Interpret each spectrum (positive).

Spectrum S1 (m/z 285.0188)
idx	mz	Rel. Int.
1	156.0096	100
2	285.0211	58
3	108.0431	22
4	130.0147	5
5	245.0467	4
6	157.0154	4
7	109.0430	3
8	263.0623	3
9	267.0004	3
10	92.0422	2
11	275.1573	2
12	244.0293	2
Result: [M+H]+ of C10H9ClN4O2S, probably Sulfachloropyridazine, Nc1ccc(S(=O)(=O)Nc2ccc(Cl)nn2)cc1. RT 2.3 min.
Peak assignments: m/z 108.0431 C6H6NO+; m/z 130.0147 C4H5ClN3+; m/z 285.0211 C10H10ClN4O2S+ (precursor)
Possible structures for C10H9ClN4O2S [M+H]+ (probability): Sulfachloropyridazine, Nc1ccc(S(=O)(=O)Nc2ccc(Cl)nn2)cc1: 0.88; Sulfaclozine, Nc1ccc(S(=O)(=O)Nc2cncc(Cl)n2)cc1: 0.04; other: 0.08

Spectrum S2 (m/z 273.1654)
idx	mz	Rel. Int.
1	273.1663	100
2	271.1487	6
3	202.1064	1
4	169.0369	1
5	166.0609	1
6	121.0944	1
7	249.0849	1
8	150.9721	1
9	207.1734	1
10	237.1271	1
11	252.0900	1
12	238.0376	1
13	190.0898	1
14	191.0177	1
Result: Best ion formula, uncertain: C12H26NaO5+. Another ion of the same compound would help confirm this. RT 2.3 min.

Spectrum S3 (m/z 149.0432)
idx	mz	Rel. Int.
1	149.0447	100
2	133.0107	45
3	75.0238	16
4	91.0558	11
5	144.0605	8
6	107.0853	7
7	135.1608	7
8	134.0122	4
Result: Best ion formula, uncertain: C5H9O5+. This scan alone may not settle the call. RT 2.3 min.

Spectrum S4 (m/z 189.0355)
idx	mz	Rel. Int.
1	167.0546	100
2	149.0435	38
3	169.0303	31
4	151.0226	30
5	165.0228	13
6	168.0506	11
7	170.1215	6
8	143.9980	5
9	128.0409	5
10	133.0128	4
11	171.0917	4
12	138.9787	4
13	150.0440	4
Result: Likely siloxane background ion. RT 2.3 min.

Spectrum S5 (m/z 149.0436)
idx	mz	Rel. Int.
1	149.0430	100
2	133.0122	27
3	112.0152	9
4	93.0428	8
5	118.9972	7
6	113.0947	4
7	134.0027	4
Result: Best ion formula, uncertain: C5H9O5+. This scan alone may not settle the call. RT 2.3 min.
Peak assignments: m/z 118.9972 C3H3O5+ loss of C2H6; m/z 133.0122 C4H5O5+ loss of CH4; m/z 149.0430 C5H9O5+ (precursor)
Possible structures for C5H8O5 [M+H]+ (probability): Ribono-1,4-lactone, O=C1OC(CO)C(O)C1O: 0.13; other: 0.87

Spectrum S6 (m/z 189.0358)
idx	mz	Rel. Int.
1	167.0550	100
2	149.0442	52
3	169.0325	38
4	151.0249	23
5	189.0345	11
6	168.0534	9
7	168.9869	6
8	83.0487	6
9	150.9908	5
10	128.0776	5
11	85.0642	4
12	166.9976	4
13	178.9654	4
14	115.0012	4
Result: Likely siloxane background ion. RT 2.4 min.

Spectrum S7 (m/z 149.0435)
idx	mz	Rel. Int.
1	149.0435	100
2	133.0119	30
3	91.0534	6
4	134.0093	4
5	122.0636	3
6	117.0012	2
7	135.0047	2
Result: Ion C5H9O5+, likely [M+H]+ of C5H8O5; structure open. This scan alone may not settle the call. RT 2.4 min.
Peak assignments: m/z 133.0119 C4H5O5+ loss of CH4; m/z 149.0435 C5H9O5+ (precursor)
Possible structures for C5H8O5 [M+H]+ (probability): Ribono-1,4-lactone, O=C1OC(CO)C(O)C1O: 0.30; Citramalic acid, CC(O)(CC(=O)O)C(=O)O: 0.03; other: 0.67

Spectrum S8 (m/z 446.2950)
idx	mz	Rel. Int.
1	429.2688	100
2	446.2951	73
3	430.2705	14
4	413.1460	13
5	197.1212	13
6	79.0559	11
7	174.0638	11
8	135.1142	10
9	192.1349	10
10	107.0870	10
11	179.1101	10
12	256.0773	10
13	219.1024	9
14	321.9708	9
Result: Ion C19H44NO10+, likely [M+NH4]+ of C19H40O10; structure open. This scan alone may not settle the call. RT 2.4 min.
Peak assignments: m/z 219.1024 C13H15O3+; m/z 429.2688 C19H41O10+ loss of NH3; m/z 446.2951 C19H44NO10+ (precursor)
Possible structures for C19H40O10 [M+NH4]+ (probability): nonaethylene glycol monomethyl ether, COCCOCCOCCOCCOCCOCCOCCOCCOCCO: 0.42; other: 0.58

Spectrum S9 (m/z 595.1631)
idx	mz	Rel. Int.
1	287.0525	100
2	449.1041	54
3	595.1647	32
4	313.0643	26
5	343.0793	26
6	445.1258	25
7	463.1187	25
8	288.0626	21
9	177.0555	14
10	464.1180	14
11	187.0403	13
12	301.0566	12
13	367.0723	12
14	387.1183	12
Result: Best ion formula, uncertain: C27H31O15+. RT 2.4 min.
Peak assignments: m/z 177.0555 C10H9O3+; m/z 287.0525 C15H11O6+; m/z 301.0566 C12H13O9+; m/z 343.0793 C18H15O7+; m/z 367.0723 C9H19O15+; m/z 387.1183 C24H19O5+; m/z 445.1258 C26H21O7+; m/z 449.1041 C21H21O11+; m/z 463.1187 C22H23O11+; m/z 595.1647 C27H31O15+ (precursor)

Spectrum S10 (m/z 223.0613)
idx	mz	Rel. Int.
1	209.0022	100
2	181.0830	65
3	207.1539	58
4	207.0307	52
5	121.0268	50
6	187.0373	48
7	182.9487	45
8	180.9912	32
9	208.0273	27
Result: Best ion formula, uncertain: C11H11O5+. Possibly formed in the source. RT 2.4 min.

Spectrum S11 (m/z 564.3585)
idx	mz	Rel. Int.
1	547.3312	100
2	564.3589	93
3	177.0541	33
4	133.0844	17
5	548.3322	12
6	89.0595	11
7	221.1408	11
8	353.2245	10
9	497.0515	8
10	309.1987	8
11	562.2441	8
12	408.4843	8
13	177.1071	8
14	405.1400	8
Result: [M+NH4]+ of C24H50O13, probably dodecaethylene glycol, OCCOCCOCCOCCOCCOCCOCCOCCOCCOCCOCCOCCO. This scan alone may not settle the call. RT 2.4 min.
Peak assignments: m/z 89.0595 C4H9O2+; m/z 133.0844 C6H13O3+; m/z 177.0541 C10H9O3+; m/z 547.3312 C24H51O13+ loss of NH3; m/z 564.3589 C24H54NO13+ (precursor)
Possible structures for C24H50O13 [M+NH4]+ (probability): dodecaethylene glycol, OCCOCCOCCOCCOCCOCCOCCOCCOCCOCCOCCOCCO: 0.78; other: 0.22

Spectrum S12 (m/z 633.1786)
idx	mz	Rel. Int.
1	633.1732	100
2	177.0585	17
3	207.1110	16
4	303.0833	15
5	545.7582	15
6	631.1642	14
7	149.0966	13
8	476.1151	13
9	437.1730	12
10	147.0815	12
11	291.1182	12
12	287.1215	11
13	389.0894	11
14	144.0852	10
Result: Best ion formula, uncertain: C28H34NaO15+. This scan alone may not settle the call. RT 2.4 min.
Peak assignments: m/z 149.0966 C10H13O+; m/z 633.1732 C28H34NaO15+ (precursor)

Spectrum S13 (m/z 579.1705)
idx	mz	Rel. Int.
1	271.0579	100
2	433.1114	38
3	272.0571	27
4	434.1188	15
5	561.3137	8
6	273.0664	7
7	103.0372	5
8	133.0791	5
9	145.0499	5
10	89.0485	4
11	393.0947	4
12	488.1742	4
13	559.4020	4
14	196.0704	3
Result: Tentatively Isorhoifolin, CC1OC(OCC2OC(Oc3cc(O)c4c(=O)cc(-c5ccc(O)cc5)oc4c3)C(O)C(O)C2O)C(O)C(O)C1O or a related isomer (C27H30O14, [M+H]+). RT 2.4 min.
Peak assignments: m/z 103.0372 C4H7O3+; m/z 145.0499 C6H9O4+; m/z 271.0579 C15H11O5+; m/z 433.1114 C21H21O10+
Possible structures for C27H30O14 [M+H]+ (probability): Isorhoifolin, CC1OC(OCC2OC(Oc3cc(O)c4c(=O)cc(-c5ccc(O)cc5)oc4c3)C(O)C(O)C2O)C(O)C(O)C1O: 0.65; other: 0.35

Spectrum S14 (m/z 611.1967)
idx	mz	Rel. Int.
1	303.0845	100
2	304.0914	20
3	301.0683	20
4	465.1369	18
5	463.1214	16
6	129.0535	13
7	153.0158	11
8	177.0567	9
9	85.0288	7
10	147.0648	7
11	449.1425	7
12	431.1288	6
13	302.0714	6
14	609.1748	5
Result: Tentatively Hesperidin, COc1ccc(C2CC(=O)c3c(O)cc(OC4OC(COC5OC(C)C(O)C(O)C5O)C(O)C(O)C4O)cc3O2)cc1O or a related isomer (C28H34O15, [M+H]+). RT 2.5 min.
Peak assignments: m/z 85.0288 C4H5O2+; m/z 129.0535 C6H9O3+; m/z 147.0648 C6H11O4+; m/z 301.0683 C16H13O6+; m/z 303.0845 C16H15O6+; m/z 431.1288 C22H23O9+; m/z 449.1425 C22H25O10+; m/z 463.1214 C22H23O11+; m/z 465.1369 C22H25O11+
Possible structures for C28H34O15 [M+H]+ (probability): Hesperidin, COc1ccc(C2CC(=O)c3c(O)cc(OC4OC(COC5OC(C)C(O)C(O)C5O)C(O)C(O)C4O)cc3O2)cc1O: 0.67; Clematin, COc1cc(C2CC(=O)c3c(O)cc(OC4OC(COC5OC(C)C(O)C(O)C5O)C(O)C(O)C4O)cc3O2)ccc1O: 0.04; Neohesperidin, COc1ccc(C2CC(=O)c3c(O)cc(OC4OC(CO)C(O)C(O)C4OC4OC(C)C(O)C(O)C4O)cc3O2)cc1O: 0.04; COc1ccc(C=CC(=O)c2c(O)cc(OC3OC(CO)C(O)C(O)C3OC3OC(C)C(O)C(O)C3O)cc2O)cc1O: 0.03; other: 0.22

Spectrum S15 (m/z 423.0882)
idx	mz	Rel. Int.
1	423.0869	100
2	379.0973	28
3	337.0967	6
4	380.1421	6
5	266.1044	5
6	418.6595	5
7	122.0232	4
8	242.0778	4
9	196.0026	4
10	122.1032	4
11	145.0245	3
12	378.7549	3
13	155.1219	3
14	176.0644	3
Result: Best ion formula, uncertain: C17H20NaO11+. This scan alone may not settle the call. RT 2.5 min.

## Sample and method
MS platform: maXis 4G
Run type: blank
Data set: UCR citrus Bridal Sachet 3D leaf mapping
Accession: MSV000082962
